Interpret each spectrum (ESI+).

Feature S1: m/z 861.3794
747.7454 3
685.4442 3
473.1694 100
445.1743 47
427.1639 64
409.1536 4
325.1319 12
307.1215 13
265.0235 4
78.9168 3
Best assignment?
Best ion formula, uncertain: C36H62NO22+. The selected precursor is its M+1 isotope peak. (p = 0.51). Eluted at 3.8 min.

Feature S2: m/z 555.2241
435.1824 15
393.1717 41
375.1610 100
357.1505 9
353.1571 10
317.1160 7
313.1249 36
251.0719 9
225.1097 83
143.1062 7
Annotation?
Neutral losses: C6H10O5 to 393.1717, C6H12O6 to 375.1610. Eluted at 5.7 min.

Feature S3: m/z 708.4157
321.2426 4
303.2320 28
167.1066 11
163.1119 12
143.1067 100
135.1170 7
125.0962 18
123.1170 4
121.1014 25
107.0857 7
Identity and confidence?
Low-mass fragments fit 163.1119 C11H15O+, 135.1170 C10H15+, 125.0962 C8H13O+, 121.1014 C9H13+, 107.0857 C8H11+. Eluted at 5.0 min.

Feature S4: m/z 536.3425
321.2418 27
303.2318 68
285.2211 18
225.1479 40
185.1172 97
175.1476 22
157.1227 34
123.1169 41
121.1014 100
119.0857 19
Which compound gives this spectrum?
Low-mass fragments fit 157.1227 C9H17O2+, 123.1169 C9H15+, 121.1014 C9H13+, 119.0857 C9H11+. Eluted at 4.8 min.

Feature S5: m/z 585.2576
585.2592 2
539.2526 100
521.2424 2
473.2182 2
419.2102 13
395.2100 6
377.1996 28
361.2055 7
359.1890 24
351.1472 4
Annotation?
Candidate ion formulas, none certain: C32H38N2NaO7+, score 0.20. Neutral losses: CH2O2 to 539.2526. Eluted at 5.7 min.

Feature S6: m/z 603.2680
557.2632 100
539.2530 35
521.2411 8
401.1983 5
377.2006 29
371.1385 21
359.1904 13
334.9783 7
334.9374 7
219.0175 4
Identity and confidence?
Candidate ion formulas, none certain: C32H40N2NaO8+, score 0.59. Top candidate: [M+Na]+ of C32H40N2O8. Assuming C32H40N2NaO8+: fragment formulas: 557.2632 C31H38N2NaO6+, 539.2530 C31H36N2NaO5+, 377.2006 C25H26N2Na+. Neutral losses: CH2O2 to 557.2632, CH2O2 + H2O to 539.2530. Eluted at 4.3 min.

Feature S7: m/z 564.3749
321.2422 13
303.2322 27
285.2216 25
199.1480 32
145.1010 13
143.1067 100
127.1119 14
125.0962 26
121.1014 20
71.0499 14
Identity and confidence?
Likely formula C28H50O10 ([M+NH4]+, ion C28H54NO10+). (p = 0.75). Eluted at 4.4 min.
Assigned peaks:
- 303.2322 C20H31O2+
- 285.2216 C20H29O+
- 199.1480 C15H19+
- 145.1010 C11H13+
- 143.1067 C8H15O2+
- 127.1119 C8H15O+
- 125.0962 C8H13O+
- 121.1014 C9H13+
- 71.0499 C4H7O+

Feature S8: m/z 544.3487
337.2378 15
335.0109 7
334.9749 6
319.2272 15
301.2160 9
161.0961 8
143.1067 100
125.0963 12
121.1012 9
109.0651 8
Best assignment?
Candidate ion formulas, none certain: C28H50NO9+, score 0.64. Assuming C28H50NO9+: main product ions: 337.2378 C20H33O4+, 319.2272 C20H31O3+, 161.0961 C11H13O+, 143.1067 C8H15O2+, 125.0963 C8H13O+, 121.1012 C9H13+, 109.0651 C7H9O+. Eluted at 5.6 min.

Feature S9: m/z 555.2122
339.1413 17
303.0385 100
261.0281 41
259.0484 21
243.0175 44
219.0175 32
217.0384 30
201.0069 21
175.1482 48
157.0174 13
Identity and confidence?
Not annotated. Eluted at 4.8 min.

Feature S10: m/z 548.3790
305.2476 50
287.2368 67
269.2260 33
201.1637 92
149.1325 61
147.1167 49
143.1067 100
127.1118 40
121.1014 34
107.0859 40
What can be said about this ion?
Best ion formula, uncertain: C28H54NO9+. This ion alone may not settle the call. (p = 0.75). Eluted at 5.0 min.
Assigned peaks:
- 287.2368 C20H31O+
- 269.2260 C20H29+
- 201.1637 C15H21+
- 149.1325 C11H17+
- 147.1167 C11H15+
- 143.1067 C8H15O2+
- 127.1118 C8H15O+
- 121.1014 C9H13+
- 107.0859 C8H11+

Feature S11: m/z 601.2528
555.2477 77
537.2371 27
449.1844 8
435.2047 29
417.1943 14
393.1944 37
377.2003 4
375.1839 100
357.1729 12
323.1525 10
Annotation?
Candidate ion formulas, none certain: C34H37N2O8+, score 0.18. Neutral losses: CH2O2 to 555.2477, CH2O2 + H2O to 537.2371. Eluted at 5.1 min.

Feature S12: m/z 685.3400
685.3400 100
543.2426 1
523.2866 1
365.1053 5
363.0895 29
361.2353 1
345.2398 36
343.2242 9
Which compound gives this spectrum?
Likely formula C32H54O14 ([M+Na]+, ion C32H54NaO14+). This ion alone may not settle the call. (p = 0.77). Eluted at 5.2 min.
Assigned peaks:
- 685.3400 C32H54NaO14+ (precursor)
- 365.1053 C12H22NaO11+
- 363.0895 C12H20NaO11+
- 345.2398 C20H34NaO3+
- 343.2242 C20H32NaO3+

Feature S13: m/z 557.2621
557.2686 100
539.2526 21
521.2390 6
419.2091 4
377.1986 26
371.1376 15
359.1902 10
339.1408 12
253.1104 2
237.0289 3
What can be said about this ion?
Neutral losses: H2O to 539.2526, C6H12O6 to 377.1986. Eluted at 4.4 min.

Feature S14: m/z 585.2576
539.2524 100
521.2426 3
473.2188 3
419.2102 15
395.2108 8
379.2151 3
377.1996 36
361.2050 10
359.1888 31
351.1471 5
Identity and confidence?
Candidate ion formulas, none certain: C34H37N2O7+, score 0.13; C25H45O13S+, score 0.10. Neutral losses: CH2O2 to 539.2524. Eluted at 5.2 min.

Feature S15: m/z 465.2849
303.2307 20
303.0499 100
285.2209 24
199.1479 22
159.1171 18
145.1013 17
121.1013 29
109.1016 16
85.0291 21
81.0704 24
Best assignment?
Best ion formula, uncertain: C26H41O7+. (p = 0.59). Eluted at 4.4 min.
Candidates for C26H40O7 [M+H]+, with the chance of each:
- 19-(alpha-glucopyranosyloxy)isopimara-7,15-dien-3-one, C=CC1(C)CCC2C(=CCC3C(C)(COC4OC(CO)C(O)C(O)C4O)C(=O)CCC23C)C1, p=21%
- not listed, p=79%
Assigned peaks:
- 303.2307 C20H31O2+
- 285.2209 C20H29O+
- 199.1479 C15H19+
- 159.1171 C12H15+
- 145.1013 C11H13+
- 121.1013 C9H13+
- 109.1016 C8H13+
- 85.0291 C4H5O2+
- 81.0704 C6H9+

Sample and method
Organism or sample type: Symphytum officinale
Instrument: Orbitrap Fusion
Setting: botanical garden, adult live plants
Material: leaf
Dataset: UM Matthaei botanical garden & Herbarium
Keywords: Plant peptides
Accession: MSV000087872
